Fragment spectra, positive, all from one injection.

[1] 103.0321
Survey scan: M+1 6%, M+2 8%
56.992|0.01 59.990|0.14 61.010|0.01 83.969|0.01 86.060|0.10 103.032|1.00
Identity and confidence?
Ion formula probably C3H7N2S+. Observed at 5.6 min. Collision energy 35.
Assigned peaks: 59.990: CH2NS+ (loss of C2H5N); 61.010: C2H5S+ (loss of CH2N2); 103.032: precursor
Possible structures for C3H6N2S [M+H]+ (probability): 2-Imidazolidinethione, S=C1NCCN1, p=0.15; 2-Amino-2-thiazoline, NC1=NCCS1, p=0.10; ethenylthiourea, C=CNC(N)=S, p=0.03; other, p=0.72

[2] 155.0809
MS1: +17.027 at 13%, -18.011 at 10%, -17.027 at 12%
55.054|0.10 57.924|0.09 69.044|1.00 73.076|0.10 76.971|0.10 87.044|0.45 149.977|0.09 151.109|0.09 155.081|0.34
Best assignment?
C7H11N2O2+; most likely C7H10N2O2 as [M+H]+. No structure assigned. Observed at 5.8 min. Collision energy 35.
Assigned peaks: 55.054: C4H7+; 69.044: C3H5N2+ (loss of C4H6O2); 73.076: C3H9N2+ (loss of C4H2O2); 87.044: C4H7O2+ (loss of C3H4N2); 155.081: precursor

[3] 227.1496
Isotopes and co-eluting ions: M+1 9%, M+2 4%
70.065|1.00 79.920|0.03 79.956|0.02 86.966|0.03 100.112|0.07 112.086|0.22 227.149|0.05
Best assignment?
C10H19N4O2+; most likely C10H18N4O2 as [M+H]+. No structure assigned. Observed at 6.2 min. Collision energy 35.
Assigned peaks: 70.065: C4H8N+; 100.112: C6H14N+; 112.086: C5H10N3+; 227.149: precursor

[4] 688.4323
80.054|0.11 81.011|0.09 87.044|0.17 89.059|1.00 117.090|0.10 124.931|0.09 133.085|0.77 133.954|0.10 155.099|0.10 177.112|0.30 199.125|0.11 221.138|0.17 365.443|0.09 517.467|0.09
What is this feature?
Unassigned. The spectrum may be mixed. Observed at 6.5 min. Collision energy 35.

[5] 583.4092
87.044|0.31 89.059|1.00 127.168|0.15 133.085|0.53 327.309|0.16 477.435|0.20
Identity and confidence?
No annotation. The spectrum may be mixed. Observed at 5.8 min. Collision energy 35.

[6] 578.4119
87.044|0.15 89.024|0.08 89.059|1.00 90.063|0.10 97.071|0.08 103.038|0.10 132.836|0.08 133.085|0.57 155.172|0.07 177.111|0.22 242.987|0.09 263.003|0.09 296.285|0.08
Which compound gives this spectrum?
Unknown. The spectrum may be mixed. Observed at 6.1 min. Collision energy 35.

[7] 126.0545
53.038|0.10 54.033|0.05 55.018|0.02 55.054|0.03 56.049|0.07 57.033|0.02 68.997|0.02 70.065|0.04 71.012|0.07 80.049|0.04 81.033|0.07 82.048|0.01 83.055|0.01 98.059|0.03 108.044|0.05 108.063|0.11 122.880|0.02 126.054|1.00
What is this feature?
C6H8NO2+; most likely C6H7NO2 as [M+H]+. No structure assigned. Observed at 5.7 min. Collision energy 35.
Assigned peaks: 53.038: C4H5+ (loss of C2H3NO2); 54.033: C3H4N+ (loss of C3H4O2); 55.018: C3H3O+ (loss of C3H5NO); 55.054: C4H7+ (loss of C2HNO2); 56.049: C3H6N+ (loss of C3H2O2); 57.033: C3H5O+ (loss of C3H3NO); 68.997: C3HO2+ (loss of C3H7N); 70.065: C4H8N+ (loss of C2O2); 71.012: C3H3O2+ (loss of C3H5N); 80.049: C5H6N+ (loss of CH2O2); 81.033: C5H5O+ (loss of CH3NO); 98.059: C5H8NO+ (loss of CO); 108.044: C6H6NO+ (loss of H2O); 126.054: precursor
Possible structures for C6H7NO2 [M+H]+ (probability): 2-methyl-4H-1,4-oxazepin-5-one, CC1=CNC(=O)C=CO1, p=0.06; Cc1occc(=O)c1N (in silico), p=0.04; Cc1c(N)occc1=O (in silico), p=0.03; other, p=0.87

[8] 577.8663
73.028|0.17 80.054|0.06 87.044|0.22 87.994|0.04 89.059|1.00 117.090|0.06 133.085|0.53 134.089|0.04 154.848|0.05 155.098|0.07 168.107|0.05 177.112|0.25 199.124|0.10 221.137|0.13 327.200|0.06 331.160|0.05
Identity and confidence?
Unknown. The spectrum may be mixed. Observed at 6.3 min. Collision energy 35.

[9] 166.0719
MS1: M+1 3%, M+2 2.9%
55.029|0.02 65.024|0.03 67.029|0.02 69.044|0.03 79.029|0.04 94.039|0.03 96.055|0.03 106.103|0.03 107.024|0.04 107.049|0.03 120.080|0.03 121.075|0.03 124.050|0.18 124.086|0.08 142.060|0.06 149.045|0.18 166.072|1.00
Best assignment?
[M+H]+ of C6H7N5O; best candidate, uncertain: 7-MeG, Cn1cnc2nc(N)nc(O)c21. Class: Imidazopyrimidines. Observed at 5.9 min. Collision energy 35.
Assigned peaks: 55.029: C2H3N2+; 67.029: C3H3N2+ (loss of C3H5N3O); 69.044: C3H5N2+ (loss of C3H3N3O); 79.029: C4H3N2+ (loss of C2H5N3O); 94.039: C4H4N3+ (loss of C2H4N2O); 96.055: C4H6N3+ (loss of C2H2N2O); 107.024: C5H3N2O+ (loss of CH5N3); 124.050: C5H6N3O+ (loss of CH2N2); 149.045: C6H5N4O+ (loss of NH3); 166.072: precursor
Possible structures for C6H7N5O [M+H]+ (probability): 7-MeG, Cn1cnc2nc(N)nc(O)c21, p=0.67; 9-Methylguanine, Cn1cnc2c(O)nc(N)nc21, p=0.06; other, p=0.27

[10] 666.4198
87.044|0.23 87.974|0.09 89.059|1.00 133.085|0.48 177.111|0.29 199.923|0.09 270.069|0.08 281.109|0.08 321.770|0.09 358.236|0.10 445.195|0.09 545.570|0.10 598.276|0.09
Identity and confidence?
Formula candidates: C36H60NO10+ 0.40. The spectrum may be mixed. Observed at 6.0 min. Collision energy 35.

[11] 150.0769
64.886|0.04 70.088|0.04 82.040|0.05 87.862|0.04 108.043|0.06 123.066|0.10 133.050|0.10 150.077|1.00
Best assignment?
[M+H]+ of C6H7N5; best candidate, uncertain: 3-methyladenine, Cn1cnc(N)c2ncnc1-2. Class: Imidazopyrimidines. Observed at 6.0 min. Collision energy 35.
Assigned peaks: 82.040: C3H4N3+ (loss of C3H4N2); 108.043: C4H4N4+•; 123.066: C5H7N4+ (loss of HCN); 133.050: C6H5N4+ (loss of NH3); 150.077: precursor
Possible structures for C6H7N5 [M+H]+ (probability): 3-methyladenine, Cn1cnc(N)c2ncnc1-2, p=0.66; 7-Methyladenine, Cn1cnc2ncnc(N)c21, p=0.04; CNc1ncnc2nc[nH]c12, p=0.04; other, p=0.26

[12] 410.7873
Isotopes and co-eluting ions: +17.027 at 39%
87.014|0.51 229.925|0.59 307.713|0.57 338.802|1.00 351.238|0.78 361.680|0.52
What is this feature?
Likely inorganic or metal-containing ion. Observed at 6.0 min. Collision energy 35.

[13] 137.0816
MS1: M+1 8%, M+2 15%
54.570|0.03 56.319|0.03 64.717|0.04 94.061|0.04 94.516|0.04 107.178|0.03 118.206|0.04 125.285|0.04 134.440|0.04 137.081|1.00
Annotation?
Composition C6H9N4+; not identified further. A better scan would help confirm this. Observed at 6.5 min. Collision energy 35.

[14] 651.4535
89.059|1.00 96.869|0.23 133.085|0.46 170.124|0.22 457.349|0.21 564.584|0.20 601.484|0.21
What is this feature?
Unassigned. The spectrum may be mixed. Observed at 6.0 min. Collision energy 35.

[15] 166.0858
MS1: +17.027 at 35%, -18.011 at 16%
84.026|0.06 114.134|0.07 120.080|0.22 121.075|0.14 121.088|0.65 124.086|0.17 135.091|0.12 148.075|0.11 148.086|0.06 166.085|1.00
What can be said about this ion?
C9H12NO2+; most likely C9H11NO2 as [M+H]+. No structure assigned. Observed at 5.7 min. Collision energy 35.
Assigned peaks: 120.080: C8H10N+ (loss of CH2O2); 121.088: C8H11N+•; 148.075: C9H10NO+ (loss of H2O); 166.085: precursor
Possible structures for C9H11NO2 [M+H]+ (probability): Gentiatibetine, Cc1nccc2c1C(O)OCC2, p=0.07; 2-(4-ethyl-3-pyridinyl)acetic acid, CCc1ccncc1CC(=O)O (in silico), p=0.05; C=NC1=CC(=CCC(=O)O)CC1 (in silico), p=0.03; other, p=0.85

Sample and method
Organism: Homo sapiens
Instrument: Obitrap ID-X Tribrid
This injection: time: 219 days post-mortem; decomposition stage: Skeletonised; method: HILIC, positive ESI, metabolomics; material: tibial bone; clinical group: deceased body donor
Dataset: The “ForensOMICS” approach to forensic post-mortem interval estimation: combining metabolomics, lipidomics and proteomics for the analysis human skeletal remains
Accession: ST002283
